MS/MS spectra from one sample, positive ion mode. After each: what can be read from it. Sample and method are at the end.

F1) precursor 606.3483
[227.1280 = 100 "C12H19O4+" / 125.0962 = 52 "C8H13O+" / 213.1122 = 44 "C11H17O4+" / 401.2170 = 44 "C20H33O8+" / 189.1122 = 42 "C9H17O4+" / 97.1013 = 32 "C7H13+" / 383.2064 = 29 "C20H31O7+" / 83.0857 = 29 "C6H11+" / 175.0967 = 20 "C8H15O4+" / 415.2325 = 19 "C21H35O8+" / 397.2226 = 17 "C21H33O7+" / 111.0805 = 14 "C7H11O+" / 245.1380 = 14 "C12H21O5+" / 171.1018 = 13 "C9H15O3+" / 153.0910 = 13 "C9H13O2+" / 157.0861 = 13 "C8H13O3+" / 107.0856 = 12 "C8H11+" / 228.1313 = 11 / 402.2206 = 10 / 553.2993 = 9 "C29H45O10+ loss of 2 H2O + NH3" / 139.0753 = 9 "C8H11O2+" / 55.0548 = 9 "C4H7+" / 571.3105 = 8 "C29H47O11+ loss of H2O + NH3" / 67.0547 = 7 "C5H7+" / 384.2088 = 6 / 135.0805 = 6 "C9H11O+" / 109.1014 = 6 "C8H13+" / 81.0701 = 5 "C6H9+"]
Call: Ion formula probably C29H52NO12+. Retention time: 213 s.

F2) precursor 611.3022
[397.3107 = 100 / 611.3005 = 90 "C38H43O7+ precursor" / 211.0942 = 37 / 89.0598 = 31 / 280.2632 = 30 / 81.0701 = 27 "C6H9+" / 423.1975 = 25 "C29H27O3+" / 125.0963 = 24 "C8H13O+" / 197.0788 = 23 / 161.1325 = 20 "C12H17+" / 83.0857 = 19 "C6H11+" / 133.0859 = 18 / 227.1280 = 18 "C12H19O4+" / 159.1162 = 18 "C12H15+" / 97.1012 = 17 "C7H13+" / 107.0854 = 17 "C8H11+" / 95.0857 = 16 "C7H11+" / 109.1014 = 16 "C8H13+" / 133.1010 = 14 "C10H13+" / 415.3213 = 14 / 121.1009 = 14 "C9H13+" / 145.1012 = 14 "C11H13+" / 93.0698 = 14 "C7H9+" / 437.2140 = 13 "C30H29O3+" / 189.1106 = 11 / 87.0438 = 10 "C4H7O2+" / 67.0543 = 10 "C5H7+" / 69.0699 = 10 "C5H9+"]
Call: Ion formula probably C38H43O7+. A better scan would help confirm this. Retention time: 213 s.
Candidates for C38H42O7 [M+H]+, with the chance of each: Blepharocalyxin C, Oc1ccc(C=CC(CC(O)CCc2ccc(O)cc2)C2C(O)CC(CCc3ccc(O)cc3)OC2c2ccc(O)cc2)cc1 0.07; Oc1ccc(C=CC(C(O)CCCc2ccc(O)cc2)C2C(O)CC(CCc3ccc(O)cc3)OC2c2ccc(O)cc2)cc1 0.03; none of these 0.90

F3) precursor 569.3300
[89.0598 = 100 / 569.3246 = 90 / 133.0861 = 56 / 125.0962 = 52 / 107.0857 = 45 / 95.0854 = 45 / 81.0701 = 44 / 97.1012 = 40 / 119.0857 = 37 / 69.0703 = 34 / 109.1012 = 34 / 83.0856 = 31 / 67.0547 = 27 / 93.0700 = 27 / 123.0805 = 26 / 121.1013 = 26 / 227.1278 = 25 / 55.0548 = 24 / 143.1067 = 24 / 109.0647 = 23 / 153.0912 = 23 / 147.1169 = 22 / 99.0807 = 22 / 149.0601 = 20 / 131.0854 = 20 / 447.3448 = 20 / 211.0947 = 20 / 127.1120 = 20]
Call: By mass alone: 147.1169 C11H15+, 131.0854 C10H11+, 121.1013 C9H13+, 119.0857 C9H11+, 109.1012 C8H13+, 107.0857 C8H11+, 97.1012 C7H13+, 95.0854 C7H11+, 93.0700 C7H9+, 89.0598 C4H9O2+, 83.0856 C6H11+, 81.0701 C6H9+, 69.0703 C5H9+, 67.0547 C5H7+, 55.0548 C4H7+. Possible markers: 89.0598 (polyethylene glycol unit). Tentative formulas, best first: C30H49O10+ 0.20. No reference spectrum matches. Retention time: 214 s.

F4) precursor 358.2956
[149.0598 = 100 "C9H9O2+" / 95.0856 = 81 "C7H11+" / 81.0701 = 80 "C6H9+" / 277.2153 = 77 "C18H29O2+ loss of C2H11NO2" / 121.1012 = 63 "C9H13+" / 93.0700 = 60 "C7H9+" / 123.0804 = 55 "C8H11O+" / 341.2077 = 54 / 69.0703 = 53 "C5H9+" / 143.0705 = 53 "C7H11O3+" / 109.1013 = 51 "C8H13+" / 107.0855 = 51 "C8H11+" / 125.0962 = 45 "C8H13O+" / 181.1224 = 44 "C11H17O2+" / 71.0859 = 44 "C5H11+" / 105.0699 = 43 "C8H9+" / 135.1168 = 42 "C10H15+" / 137.0962 = 42 "C9H13O+" / 305.2112 = 42 / 99.0803 = 40 "C6H11O+" / 295.2267 = 40 "C18H31O3+ loss of C2H9NO" / 119.0855 = 40 "C9H11+" / 151.1117 = 39 "C10H15O+" / 67.0546 = 36 "C5H7+" / 133.1010 = 36 "C10H13+" / 163.1118 = 35 "C11H15O+" / 79.0545 = 35 "C6H7+" / 339.1919 = 34]
Call: C20H40NO4+; most likely C20H36O4 as [M+NH4]+. No structure assigned. Retention time: 214 s.

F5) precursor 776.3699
[279.1740 = 100 "C20H23O+" / 339.1958 = 61 "C22H27O3+" / 95.0492 = 42 "C6H7O+" / 91.0543 = 30 "C7H7+" / 93.0700 = 27 "C7H9+" / 195.1170 = 24 "C15H15+" / 117.0698 = 24 "C9H9+" / 221.1328 = 23 "C17H17+" / 131.0856 = 21 "C10H11+" / 143.0857 = 20 "C11H11+" / 280.1776 = 19 / 129.0700 = 19 "C10H9+" / 167.0856 = 18 "C13H11+" / 169.1014 = 18 "C13H13+" / 105.0700 = 17 "C8H9+" / 155.0857 = 17 "C12H11+" / 157.1014 = 16 "C12H13+" / 67.0546 = 16 "C5H7+" / 79.0545 = 15 "C6H7+" / 181.1012 = 14 "C14H13+" / 399.2162 = 13 "C24H31O5+" / 340.1994 = 13 / 119.0857 = 11 "C9H11+" / 81.0701 = 11 "C6H9+" / 261.1649 = 11 "C20H21+" / 193.1012 = 10 "C15H13+" / 141.0699 = 10 "C11H9+" / 179.0854 = 10 "C14H11+"]
Call: C36H58NO17+; most likely C36H54O17 as [M+NH4]+. No structure assigned. Retention time: 214 s.

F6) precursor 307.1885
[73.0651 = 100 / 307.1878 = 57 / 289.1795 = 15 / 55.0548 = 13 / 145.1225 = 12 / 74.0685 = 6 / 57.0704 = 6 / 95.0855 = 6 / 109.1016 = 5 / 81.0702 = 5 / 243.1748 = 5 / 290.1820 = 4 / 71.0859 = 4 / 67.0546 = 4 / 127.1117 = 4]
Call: Neutral losses: H2O to 289.1795. Tentative formulas, best first: C18H27O4+ 0.84; C16H28NaO4+ 0.10. If C18H27O4+: main product ions: 289.1795 C18H25O3+, 243.1748 C17H23O+, 145.1225 C8H17O2+, 127.1117 C8H15O+, 109.1016 C8H13+, 95.0855 C7H11+, 81.0702 C6H9+, 73.0651 C4H9O+, 71.0859 C5H11+, 67.0546 C5H7+, 57.0704 C4H9+, 55.0548 C4H7+. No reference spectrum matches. Retention time: 214 s.

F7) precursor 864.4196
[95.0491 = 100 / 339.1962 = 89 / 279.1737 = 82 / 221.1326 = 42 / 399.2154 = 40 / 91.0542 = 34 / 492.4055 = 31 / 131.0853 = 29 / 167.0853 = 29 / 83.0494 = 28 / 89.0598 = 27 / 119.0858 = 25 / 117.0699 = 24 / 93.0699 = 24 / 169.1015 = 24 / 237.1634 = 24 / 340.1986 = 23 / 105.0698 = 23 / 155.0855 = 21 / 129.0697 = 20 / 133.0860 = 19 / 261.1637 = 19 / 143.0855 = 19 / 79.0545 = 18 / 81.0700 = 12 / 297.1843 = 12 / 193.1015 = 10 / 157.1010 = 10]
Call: By mass alone: 169.1015 C13H13+, 157.1010 C12H13+, 155.0855 C12H11+, 143.0855 C11H11+, 131.0853 C10H11+, 129.0697 C10H9+, 119.0858 C9H11+, 117.0699 C9H9+, 105.0698 C8H9+, 93.0699 C7H9+, 91.0542 C7H7+, 89.0598 C4H9O2+, 81.0700 C6H9+, 79.0545 C6H7+. Possible markers: 91.0542 (benzyl or tropylium), 89.0598 (polyethylene glycol unit). Formula: undetermined. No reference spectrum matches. Retention time: 214 s.

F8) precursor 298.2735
[280.2631 = 100 "C18H34NO+ loss of H2O" / 81.0701 = 23 "C6H9+" / 95.0856 = 23 "C7H11+" / 281.2664 = 23 / 69.0702 = 16 "C5H9+" / 67.0546 = 16 "C5H7+" / 83.0857 = 13 "C6H11+" / 109.1012 = 12 "C8H13+" / 56.0500 = 12 "C3H6N+" / 121.1012 = 12 "C9H13+" / 93.0699 = 10 "C7H9+" / 250.2528 = 10 "C17H32N+ loss of CH4O2" / 262.2524 = 9 "C18H32N+ loss of 2 H2O" / 71.0859 = 9 "C5H11+" / 97.1012 = 9 "C7H13+" / 55.0547 = 9 "C4H7+" / 135.1168 = 8 "C10H15+" / 107.0856 = 8 "C8H11+" / 57.0704 = 7 "C4H9+" / 79.0544 = 7 "C6H7+" / 123.1169 = 6 "C9H15+" / 279.2310 = 6 / 133.0648 = 5 / 99.0804 = 5 "C6H11O+" / 82.0653 = 4 "C5H8N+" / 133.1012 = 4 "C10H13+" / 147.1168 = 4 "C11H15+"]
Call: A weak lead: SPB 18:2;O2, C18H35NO2, [M+H]+. Retention time: 215 s.

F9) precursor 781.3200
[91.0542 = 100 "C7H7+" / 279.1732 = 96 / 117.0697 = 71 "C9H9+" / 93.0701 = 68 "C7H9+" / 67.0547 = 59 "C5H7+" / 95.0492 = 57 "C6H7O+" / 129.0701 = 50 "C10H9+" / 81.0699 = 50 "C6H9+" / 105.0700 = 48 "C8H9+" / 195.1173 = 46 "C15H15+" / 167.0857 = 45 "C13H11+" / 79.0544 = 44 "C6H7+" / 131.0855 = 44 "C10H11+" / 145.1010 = 42 "C11H13+" / 155.0856 = 41 "C12H11+" / 169.1015 = 41 "C13H13+" / 157.1013 = 38 "C12H13+" / 143.0858 = 37 "C11H11+" / 107.0856 = 32 "C8H11+" / 119.0856 = 31 "C9H11+" / 99.0803 = 30 "C6H11O+" / 135.0802 = 28 "C9H11O+" / 221.1334 = 26 "C17H17+" / 196.1245 = 15 "C15H16+•" / 71.0494 = 15 "C4H7O+" / 97.0647 = 14 "C6H9O+" / 109.0648 = 14 "C7H9O+" / 181.1015 = 13 "C14H13+"]
Call: Ion formula probably C36H54NaO17+. Another ion of the same compound would help confirm this. Retention time: 215 s.

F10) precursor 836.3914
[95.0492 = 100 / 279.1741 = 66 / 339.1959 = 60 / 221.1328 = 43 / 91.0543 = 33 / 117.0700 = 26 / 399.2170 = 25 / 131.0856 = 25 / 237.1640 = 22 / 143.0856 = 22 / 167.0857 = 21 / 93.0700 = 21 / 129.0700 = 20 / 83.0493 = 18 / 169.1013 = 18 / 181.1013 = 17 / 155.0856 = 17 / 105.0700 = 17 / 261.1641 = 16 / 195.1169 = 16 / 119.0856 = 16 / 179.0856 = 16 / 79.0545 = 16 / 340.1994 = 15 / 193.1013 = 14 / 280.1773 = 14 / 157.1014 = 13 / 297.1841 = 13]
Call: By mass alone: 169.1013 C13H13+, 157.1014 C12H13+, 155.0856 C12H11+, 143.0856 C11H11+, 131.0856 C10H11+, 129.0700 C10H9+, 119.0856 C9H11+, 117.0700 C9H9+, 105.0700 C8H9+, 93.0700 C7H9+, 91.0543 C7H7+, 79.0545 C6H7+. Possible markers: 91.0543 (benzyl or tropylium). Formula: undetermined. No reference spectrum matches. Retention time: 215 s.

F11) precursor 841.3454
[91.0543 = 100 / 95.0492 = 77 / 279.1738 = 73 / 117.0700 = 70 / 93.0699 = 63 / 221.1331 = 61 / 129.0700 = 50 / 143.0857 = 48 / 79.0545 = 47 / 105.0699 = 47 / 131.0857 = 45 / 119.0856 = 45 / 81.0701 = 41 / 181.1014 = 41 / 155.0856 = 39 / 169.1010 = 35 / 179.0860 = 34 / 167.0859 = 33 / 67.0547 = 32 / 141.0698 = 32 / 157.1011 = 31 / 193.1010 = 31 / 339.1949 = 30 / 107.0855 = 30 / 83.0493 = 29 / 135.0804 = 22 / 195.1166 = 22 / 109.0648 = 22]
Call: By mass alone: 169.1010 C13H13+, 157.1011 C12H13+, 155.0856 C12H11+, 143.0857 C11H11+, 141.0698 C11H9+, 131.0857 C10H11+, 129.0700 C10H9+, 119.0856 C9H11+, 117.0700 C9H9+, 107.0855 C8H11+, 105.0699 C8H9+, 93.0699 C7H9+, 91.0543 C7H7+, 81.0701 C6H9+, 79.0545 C6H7+, 67.0547 C5H7+. Possible markers: 91.0543 (benzyl or tropylium). Formula: undetermined. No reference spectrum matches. Retention time: 216 s.

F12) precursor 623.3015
[623.2997 = 100 "C30H48NaO12+ precursor" / 174.0587 = 81 / 209.0791 = 75 "C9H14NaO4+" / 204.0866 = 71 / 126.0551 = 60 / 106.0652 = 58 / 191.0847 = 52 "C15H11+" / 138.0551 = 41 / 125.0962 = 37 "C8H13O+" / 81.0700 = 33 "C6H9+" / 227.1271 = 31 "C12H19O4+" / 107.0855 = 28 "C8H11+" / 89.0598 = 27 "C4H9O2+" / 211.0949 = 26 "C9H16NaO4+" / 185.1321 = 26 "C14H17+" / 123.0804 = 24 "C8H11O+" / 95.0856 = 24 "C7H11+" / 109.1014 = 24 "C8H13+" / 435.1985 = 23 "C21H32NaO8+" / 189.1120 = 23 "C9H17O4+" / 128.0530 = 20 / 67.0545 = 20 "C5H7+" / 55.0548 = 20 "C4H7+" / 97.1011 = 19 "C7H13+" / 83.0859 = 19 "C6H11+" / 186.0761 = 19 / 69.0702 = 18 "C5H9+" / 93.0699 = 18 "C7H9+"]
Call: Ion formula probably C30H48NaO12+. Another ion of the same compound would help confirm this. Retention time: 216 s.

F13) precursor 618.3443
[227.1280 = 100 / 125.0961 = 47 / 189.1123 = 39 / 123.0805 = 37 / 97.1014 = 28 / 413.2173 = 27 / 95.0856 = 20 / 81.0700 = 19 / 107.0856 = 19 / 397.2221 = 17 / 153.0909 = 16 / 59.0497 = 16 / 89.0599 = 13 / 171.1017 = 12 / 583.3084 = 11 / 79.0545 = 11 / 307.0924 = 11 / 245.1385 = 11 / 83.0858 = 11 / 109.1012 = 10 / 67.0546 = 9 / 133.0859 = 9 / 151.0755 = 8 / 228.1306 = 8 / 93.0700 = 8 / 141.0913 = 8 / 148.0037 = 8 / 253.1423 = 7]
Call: Neutral losses: H2O + NH3 to 583.3084. By mass alone: 109.1012 C8H13+, 107.0856 C8H11+, 97.1014 C7H13+, 95.0856 C7H11+, 93.0700 C7H9+, 89.0599 C4H9O2+, 83.0858 C6H11+, 81.0700 C6H9+, 79.0545 C6H7+, 67.0546 C5H7+, 59.0497 C3H7O+. Formula: undetermined. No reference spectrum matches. Retention time: 216 s.

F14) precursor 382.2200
[81.0701 = 100 "C6H9+" / 163.0755 = 93 "C10H11O2+" / 265.1429 = 92 / 93.0700 = 90 "C7H9+" / 109.1012 = 90 "C8H13+" / 95.0856 = 81 "C7H11+" / 247.1328 = 65 "C15H19O3+" / 133.1011 = 64 "C10H13+" / 67.0547 = 62 "C5H7+" / 305.1744 = 61 / 69.0703 = 59 "C5H9+" / 147.1169 = 57 "C11H15+" / 149.0597 = 56 "C9H9O2+" / 121.1010 = 55 "C9H13+" / 119.0857 = 52 "C9H11+" / 83.0856 = 51 "C6H11+" / 107.0858 = 51 "C8H11+" / 105.0335 = 49 "C7H5O+" / 99.0804 = 48 "C6H11O+" / 127.1117 = 48 "C8H15O+" / 91.0541 = 45 "C7H7+" / 159.1169 = 43 "C12H15+" / 125.0964 = 42 "C8H13O+" / 97.1012 = 42 "C7H13+" / 105.0699 = 39 "C8H9+" / 99.0441 = 38 "C5H7O2+" / 131.0857 = 38 "C10H11+" / 161.1327 = 37 "C12H17+"]
Call: Ion formula probably C18H33NNaO6+. Another ion of the same compound would help confirm this. Retention time: 216 s.

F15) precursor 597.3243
[597.3231 = 100 "C29H50NaO11+ precursor" / 409.2195 = 32 "C20H34NaO7+" / 211.0943 = 30 "C9H16NaO4+" / 464.2833 = 28 / 125.0962 = 25 "C8H13O+" / 227.1277 = 23 "C12H19O4+" / 97.1013 = 20 "C7H13+" / 126.0220 = 20 / 89.0598 = 15 "C4H9O2+" / 189.1122 = 14 "C9H17O4+" / 183.0994 = 13 "C8H16NaO3+" / 107.0857 = 12 "C8H11+" / 465.2881 = 10 / 437.2146 = 10 "C21H34NaO8+" / 55.0548 = 9 "C4H7+" / 81.0701 = 8 "C6H9+" / 410.2238 = 7 / 133.0860 = 7 "C6H13O3+" / 83.0856 = 7 "C6H11+" / 79.0545 = 7 "C6H7+" / 147.1170 = 6 "C11H15+" / 95.0858 = 6 "C7H11+" / 149.1316 = 6 "C11H17+" / 121.1009 = 6 "C9H13+" / 135.0800 = 6 "C9H11O+" / 135.1163 = 5 "C10H15+" / 69.0701 = 5 "C5H9+" / 67.0545 = 5 "C5H7+"]
Call: Ion formula probably C29H50NaO11+. Retention time: 217 s.

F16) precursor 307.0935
[307.0936 = 100 "C17H16NaO4+ precursor" / 95.0855 = 4 "C7H11+" / 289.1795 = 4 / 109.1012 = 4 / 134.0962 = 3 / 81.0700 = 3 "C6H9+" / 127.1118 = 3 / 191.1071 = 3 / 67.0546 = 3 "C5H7+" / 71.0859 = 3 "C5H11+" / 107.0855 = 2 "C8H11+" / 93.0701 = 2 "C7H9+" / 85.0650 = 2 "C5H9O+" / 123.0808 = 2 "C8H11O+" / 69.0703 = 2 "C5H9+" / 99.0804 = 2 "C6H11O+" / 121.1010 = 2 "C9H13+" / 55.0548 = 2 "C4H7+" / 83.0858 = 2 "C6H11+" / 73.0651 = 2 "C4H9O+" / 244.1413 = 2 / 97.1012 = 2 / 165.0904 = 2 "C10H13O2+" / 271.1693 = 2 / 57.0703 = 2 "C4H9+" / 125.0962 = 2 / 59.0496 = 2 "C3H7O+" / 105.0700 = 2 "C8H9+"]
Call: C17H16NaO4+; most likely C17H16O4 as [M+Na]+. No structure assigned. Retention time: 217 s.

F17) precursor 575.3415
[125.0962 = 100 "C8H13O+" / 227.1280 = 90 "C12H19O4+" / 189.1122 = 85 "C9H17O4+" / 97.1013 = 64 "C7H13+" / 387.2387 = 41 "C20H35O7+" / 369.2278 = 31 "C20H33O6+" / 245.1382 = 28 "C12H21O5+" / 101.0710 = 25 / 107.0856 = 25 "C8H11+" / 83.0858 = 24 "C6H11+" / 55.0548 = 19 "C4H7+" / 415.2336 = 19 "C21H35O8+" / 153.0910 = 18 "C9H13O2+" / 81.0702 = 18 "C6H9+" / 171.1018 = 17 "C9H15O3+" / 67.0546 = 16 "C5H7+" / 143.1068 = 13 "C8H15O2+" / 109.1013 = 12 "C8H13+" / 135.0802 = 12 "C9H11O+" / 228.1312 = 12 / 388.2408 = 11 / 79.0544 = 11 "C6H7+" / 95.0856 = 11 "C7H11+" / 397.2220 = 11 "C21H33O7+" / 539.3194 = 10 "C29H47O9+ loss of 2 H2O" / 93.0702 = 10 "C7H9+" / 111.0805 = 10 "C7H11O+" / 121.1011 = 9 "C9H13+"]
Call: Ion formula probably C29H51O11+. Retention time: 217 s.

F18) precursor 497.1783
[497.1781 = 100 "C25H30NaO9+ precursor" / 233.0785 = 33 "C11H14NaO4+" / 129.0522 = 16 "C4H10NaO3+" / 89.0598 = 16 "C4H9O2+" / 381.0946 = 13 "C19H18NaO7+" / 277.0679 = 12 "C12H14NaO6+" / 161.0363 = 10 / 133.0859 = 9 "C6H13O3+" / 156.0769 = 6 / 283.1746 = 5 / 69.0702 = 5 "C5H9+" / 234.0817 = 5 / 97.1012 = 4 "C7H13+" / 83.0857 = 4 "C6H11+" / 111.1168 = 4 "C8H15+" / 79.0544 = 3 "C6H7+" / 177.1127 = 3 "C8H17O4+" / 81.0700 = 3 "C6H9+" / 95.0855 = 3 "C7H11+" / 382.0982 = 3 / 109.1012 = 3 "C8H13+" / 375.1416 = 3 "C18H24NaO7+" / 463.3641 = 2 / 110.0714 = 2 / 157.0835 = 2 "C6H14NaO3+" / 217.0995 = 2 / 123.1168 = 2 "C9H15+" / 107.0856 = 2 "C8H11+"]
Call: C25H30NaO9+; most likely C25H30O9 as [M+Na]+. No structure assigned. A better scan would help confirm this. Retention time: 217 s.

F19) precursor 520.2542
[149.0598 = 100 "C9H9O2+" / 163.0755 = 52 "C10H11O2+" / 59.0497 = 39 "C3H7O+" / 193.0861 = 28 "C11H13O3+" / 149.0235 = 26 "C8H5O3+" / 117.0910 = 25 "C6H13O2+" / 89.0598 = 24 "C4H9O2+" / 105.0335 = 22 "C7H5O+" / 133.0860 = 10 "C6H13O3+" / 150.0633 = 9 / 109.1016 = 6 "C8H13+" / 95.0855 = 6 "C7H11+" / 492.4049 = 6 / 125.0960 = 6 "C8H13O+" / 164.0786 = 5 / 93.0699 = 5 "C7H9+" / 107.0858 = 4 "C8H11+" / 81.0701 = 4 "C6H9+"]
Call: Ion formula probably C27H38NO9+. Retention time: 217 s.

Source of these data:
Organism: Homo sapiens
Mass spectrometer: Q Exactive
Study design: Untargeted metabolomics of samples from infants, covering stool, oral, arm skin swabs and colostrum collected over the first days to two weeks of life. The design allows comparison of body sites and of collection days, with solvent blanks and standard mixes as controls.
Time: day 4
Extract: ethanol-water (9:1)
Method: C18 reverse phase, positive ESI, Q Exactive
Material: feces
